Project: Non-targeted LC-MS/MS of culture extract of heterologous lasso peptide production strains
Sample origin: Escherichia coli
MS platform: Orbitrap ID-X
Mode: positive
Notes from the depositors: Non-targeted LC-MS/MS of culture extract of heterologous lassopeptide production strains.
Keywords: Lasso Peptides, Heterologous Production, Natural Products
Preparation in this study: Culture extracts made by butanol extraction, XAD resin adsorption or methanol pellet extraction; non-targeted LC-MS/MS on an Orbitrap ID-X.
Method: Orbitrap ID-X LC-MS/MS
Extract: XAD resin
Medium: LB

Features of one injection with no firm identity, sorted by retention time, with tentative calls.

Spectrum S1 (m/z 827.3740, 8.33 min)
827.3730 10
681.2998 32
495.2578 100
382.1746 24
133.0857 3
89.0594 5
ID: C45H52N6NaO8+; most likely C45H52N6O8 as [M+Na]+. No structure assigned. Another ion of the same compound would help confirm this. Estimated probability 0.87.

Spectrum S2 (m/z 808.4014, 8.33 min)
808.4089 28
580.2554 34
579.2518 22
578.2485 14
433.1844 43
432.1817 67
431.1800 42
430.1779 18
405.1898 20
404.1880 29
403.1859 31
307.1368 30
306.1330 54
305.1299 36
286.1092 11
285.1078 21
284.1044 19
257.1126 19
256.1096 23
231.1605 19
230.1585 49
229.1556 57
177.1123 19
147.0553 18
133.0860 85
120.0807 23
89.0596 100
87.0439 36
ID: Small ions: 133.0860 C6H13O3+, 89.0596 C4H9O2+, 87.0439 C4H7O2+. Often a marker: 133.0860 (polyethylene glycol unit), 89.0596 (polyethylene glycol unit); isomers are possible.

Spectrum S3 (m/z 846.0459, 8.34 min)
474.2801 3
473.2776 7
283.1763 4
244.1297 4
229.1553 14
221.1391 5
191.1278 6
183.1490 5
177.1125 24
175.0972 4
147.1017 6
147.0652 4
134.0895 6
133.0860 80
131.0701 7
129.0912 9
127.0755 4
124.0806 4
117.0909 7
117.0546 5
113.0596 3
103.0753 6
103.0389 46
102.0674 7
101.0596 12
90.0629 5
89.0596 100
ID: Small ions: 133.0860 C6H13O3+, 103.0389 C4H7O3+, 89.0596 C4H9O2+. Often a marker: 133.0860 (polyethylene glycol unit), 89.0596 (polyethylene glycol unit); isomers are possible.

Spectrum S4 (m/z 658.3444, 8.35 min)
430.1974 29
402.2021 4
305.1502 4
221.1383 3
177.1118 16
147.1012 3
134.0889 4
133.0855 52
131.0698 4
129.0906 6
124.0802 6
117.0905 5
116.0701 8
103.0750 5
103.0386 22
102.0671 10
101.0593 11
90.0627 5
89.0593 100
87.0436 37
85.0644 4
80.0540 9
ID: Tentative composition C32H52NO13+. Estimated probability 0.64.

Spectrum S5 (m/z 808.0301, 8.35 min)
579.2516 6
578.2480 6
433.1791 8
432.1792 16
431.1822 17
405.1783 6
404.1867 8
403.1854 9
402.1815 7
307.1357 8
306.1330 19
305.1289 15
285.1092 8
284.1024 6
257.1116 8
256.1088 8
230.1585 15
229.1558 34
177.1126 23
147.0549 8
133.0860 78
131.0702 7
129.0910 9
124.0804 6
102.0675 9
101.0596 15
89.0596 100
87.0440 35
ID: Small ions: 133.0860 C6H13O3+, 89.0596 C4H9O2+, 87.0440 C4H7O2+. Often a marker: 133.0860 (polyethylene glycol unit), 89.0596 (polyethylene glycol unit); isomers are possible.

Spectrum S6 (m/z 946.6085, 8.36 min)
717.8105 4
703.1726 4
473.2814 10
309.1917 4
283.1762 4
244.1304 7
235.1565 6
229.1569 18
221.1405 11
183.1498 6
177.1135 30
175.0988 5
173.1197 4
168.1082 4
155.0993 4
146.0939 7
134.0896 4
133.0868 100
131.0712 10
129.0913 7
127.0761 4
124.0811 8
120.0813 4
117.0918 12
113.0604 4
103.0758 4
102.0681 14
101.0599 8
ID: Small ions: 129.0913 C7H13O2+, 101.0599 C5H9O2+.

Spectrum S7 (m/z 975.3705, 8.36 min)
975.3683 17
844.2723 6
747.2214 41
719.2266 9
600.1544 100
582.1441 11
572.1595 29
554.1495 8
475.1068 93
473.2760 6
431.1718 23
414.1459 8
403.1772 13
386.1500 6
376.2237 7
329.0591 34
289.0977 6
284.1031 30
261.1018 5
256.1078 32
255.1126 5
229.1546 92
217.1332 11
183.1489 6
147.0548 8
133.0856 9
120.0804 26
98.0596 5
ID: Small ions: 133.0856 C6H13O3+, 120.0804 C8H10N+. Often a marker: 120.0804 (phenylalanine immonium); isomers are possible.

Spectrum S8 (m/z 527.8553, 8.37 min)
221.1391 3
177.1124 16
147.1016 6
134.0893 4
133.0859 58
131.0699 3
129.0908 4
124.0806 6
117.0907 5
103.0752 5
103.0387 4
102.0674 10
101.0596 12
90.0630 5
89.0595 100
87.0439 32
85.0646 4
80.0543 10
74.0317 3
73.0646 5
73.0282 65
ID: Small ions: 133.0859 C6H13O3+, 89.0595 C4H9O2+, 73.0282 C3H5O2+. Often a marker: 133.0859 (polyethylene glycol unit), 89.0595 (polyethylene glycol unit); isomers are possible.

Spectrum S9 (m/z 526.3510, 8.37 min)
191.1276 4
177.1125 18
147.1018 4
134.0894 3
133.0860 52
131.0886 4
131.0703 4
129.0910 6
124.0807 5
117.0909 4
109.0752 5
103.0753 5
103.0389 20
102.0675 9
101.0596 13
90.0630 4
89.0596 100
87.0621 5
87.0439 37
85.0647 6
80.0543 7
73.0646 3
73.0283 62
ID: Candidate ion formulas, none certain: C25H53NO8P+ (score 0.57, explains 82%). If right, neutral C25H52NO8P, [M+H]+. If C25H53NO8P+: peaks explained: 177.1125 C8H17O4+, 133.0860 C6H13O3+, 103.0389 C4H7O3+, 89.0596 C4H9O2+, 87.0439 C4H7O2+, 73.0283 C3H5O2+.

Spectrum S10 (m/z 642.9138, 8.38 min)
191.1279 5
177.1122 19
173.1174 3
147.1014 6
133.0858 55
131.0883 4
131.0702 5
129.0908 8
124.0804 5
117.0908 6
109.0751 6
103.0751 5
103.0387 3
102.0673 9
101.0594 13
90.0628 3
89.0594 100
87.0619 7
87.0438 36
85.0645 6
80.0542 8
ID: Small ions: 133.0858 C6H13O3+, 89.0594 C4H9O2+, 87.0438 C4H7O2+. Often a marker: 133.0858 (polyethylene glycol unit), 89.0594 (polyethylene glycol unit); isomers are possible.

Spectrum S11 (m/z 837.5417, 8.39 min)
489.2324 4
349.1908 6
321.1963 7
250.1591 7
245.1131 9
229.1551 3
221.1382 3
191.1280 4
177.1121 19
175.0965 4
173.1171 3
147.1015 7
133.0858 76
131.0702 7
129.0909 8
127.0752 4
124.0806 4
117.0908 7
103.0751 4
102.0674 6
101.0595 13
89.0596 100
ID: Small ions: 133.0858 C6H13O3+, 101.0595 C5H9O2+, 89.0596 C4H9O2+. Often a marker: 133.0858 (polyethylene glycol unit), 89.0596 (polyethylene glycol unit); isomers are possible.

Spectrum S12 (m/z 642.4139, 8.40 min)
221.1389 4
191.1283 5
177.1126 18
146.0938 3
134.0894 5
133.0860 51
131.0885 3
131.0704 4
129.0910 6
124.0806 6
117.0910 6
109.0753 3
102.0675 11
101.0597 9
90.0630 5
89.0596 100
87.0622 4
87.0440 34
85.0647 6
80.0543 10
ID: Small ions: 133.0860 C6H13O3+, 89.0596 C4H9O2+, 87.0440 C4H7O2+. Often a marker: 133.0860 (polyethylene glycol unit), 89.0596 (polyethylene glycol unit); isomers are possible.

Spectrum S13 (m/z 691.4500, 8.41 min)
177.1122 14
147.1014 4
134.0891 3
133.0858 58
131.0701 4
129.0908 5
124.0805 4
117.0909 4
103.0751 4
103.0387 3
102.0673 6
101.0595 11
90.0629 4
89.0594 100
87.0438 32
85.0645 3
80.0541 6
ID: Assigned ions: 177.1122 C8H17O4+, 133.0858 C6H13O3+, 89.0594 C4H9O2+, 87.0438 C4H7O2+. Tentative composition C32H67O15+. Estimated probability 0.72.

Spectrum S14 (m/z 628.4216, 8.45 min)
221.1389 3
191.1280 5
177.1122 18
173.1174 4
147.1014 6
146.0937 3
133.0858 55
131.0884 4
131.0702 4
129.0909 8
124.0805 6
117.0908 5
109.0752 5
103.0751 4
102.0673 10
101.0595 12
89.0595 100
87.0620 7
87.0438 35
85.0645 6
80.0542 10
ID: Small ions: 133.0858 C6H13O3+, 89.0595 C4H9O2+, 87.0438 C4H7O2+. Often a marker: 133.0858 (polyethylene glycol unit), 89.0595 (polyethylene glycol unit); isomers are possible.

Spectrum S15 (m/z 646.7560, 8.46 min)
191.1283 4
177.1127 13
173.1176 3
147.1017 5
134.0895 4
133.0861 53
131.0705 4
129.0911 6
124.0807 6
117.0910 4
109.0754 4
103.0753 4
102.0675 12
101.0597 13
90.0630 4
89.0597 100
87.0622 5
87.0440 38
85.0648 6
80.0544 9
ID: Small ions: 133.0861 C6H13O3+, 89.0597 C4H9O2+, 87.0440 C4H7O2+. Often a marker: 133.0861 (polyethylene glycol unit), 89.0597 (polyethylene glycol unit); isomers are possible.
